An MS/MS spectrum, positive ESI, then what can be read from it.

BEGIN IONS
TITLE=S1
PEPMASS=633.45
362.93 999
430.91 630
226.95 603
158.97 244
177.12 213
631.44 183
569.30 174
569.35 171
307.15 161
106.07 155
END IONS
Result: Ion formula probably C39H62NaO5+. Another ion of the same compound would help confirm this. RT 630 s.

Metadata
Organism: Cyanobacteria
Mass spectrometer: maXis
Preparation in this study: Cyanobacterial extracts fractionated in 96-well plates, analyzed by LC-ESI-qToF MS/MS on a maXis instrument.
Sample: method: LC-ESI-qToF MS/MS, maXis
Title: Cyanobacteria
